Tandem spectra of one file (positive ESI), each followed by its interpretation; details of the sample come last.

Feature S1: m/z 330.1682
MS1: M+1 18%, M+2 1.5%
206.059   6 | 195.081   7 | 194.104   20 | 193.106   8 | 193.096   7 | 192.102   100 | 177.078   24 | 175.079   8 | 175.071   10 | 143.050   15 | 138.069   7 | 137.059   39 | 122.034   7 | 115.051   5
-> Likely Reticuline, COc1ccc(CC2c3cc(O)c(OC)cc3CCN2C)cc1O or a close isomer (C19H23NO4, [M+H]+). Likely class: Isoquinolines and derivatives. Estimated probability 0.89. tR 0.2 min. CE 20.
Candidates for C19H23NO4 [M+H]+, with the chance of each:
Reticuline, COc1ccc(CC2c3cc(O)c(OC)cc3CCN2C)cc1O 0.35
COc1ccc(CC2c3cc(OC)c(O)cc3CCN2C)cc1O 0.17
COc1cc(CC2c3c(ccc(OC)c3O)CCN2C)ccc1O 0.10
COc1cc(CC2c3cc(O)c(OC)cc3CCN2C)ccc1O 0.10
isoorientaline, COc1cc(CC2c3cc(OC)c(O)cc3CCN2C)ccc1O 0.03
none of these 0.25
Peaks:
137.059: C8H9O2+
143.050: C10H7O+
177.078: C10H11NO2+•
192.102: C11H14NO2+
195.081: C14H11O+

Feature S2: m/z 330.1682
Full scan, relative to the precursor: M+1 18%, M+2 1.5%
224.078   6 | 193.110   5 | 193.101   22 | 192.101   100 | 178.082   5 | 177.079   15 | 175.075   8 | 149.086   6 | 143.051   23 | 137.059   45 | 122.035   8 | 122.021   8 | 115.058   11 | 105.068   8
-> Likely Reticuline, COc1ccc(CC2c3cc(O)c(OC)cc3CCN2C)cc1O or a close isomer (C19H23NO4, [M+H]+). Likely class: Isoquinolines and derivatives. This scan alone may not settle the call. Estimated probability 0.83. tR 0.2 min. CE 20.
Candidates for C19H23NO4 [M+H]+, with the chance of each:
Reticuline, COc1ccc(CC2c3cc(O)c(OC)cc3CCN2C)cc1O 0.32
COc1ccc(CC2c3cc(OC)c(O)cc3CCN2C)cc1O 0.16
COc1cc(CC2c3c(ccc(OC)c3O)CCN2C)ccc1O 0.09
COc1cc(CC2c3cc(O)c(OC)cc3CCN2C)ccc1O 0.09
isoorientaline, COc1cc(CC2c3cc(OC)c(O)cc3CCN2C)ccc1O 0.03
none of these 0.31
Peaks:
137.059: C8H9O2+
175.075: C11H11O2+
177.079: C10H11NO2+•
192.101: C11H14NO2+
193.101: C15H13+

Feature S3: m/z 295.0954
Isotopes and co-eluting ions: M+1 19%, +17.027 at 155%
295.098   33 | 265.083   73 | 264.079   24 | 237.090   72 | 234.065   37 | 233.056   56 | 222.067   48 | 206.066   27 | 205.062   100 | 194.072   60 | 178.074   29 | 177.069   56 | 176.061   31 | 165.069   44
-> Ion formula C18H15O4+; adduct and structure open. tR 0.3 min. CE 20.

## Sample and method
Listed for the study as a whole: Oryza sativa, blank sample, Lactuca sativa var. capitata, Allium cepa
Mass spectrometer: Waters Xevo G2 Q-Tof
Sample: tissue: leaf; organism: Laurus nobilis
Study: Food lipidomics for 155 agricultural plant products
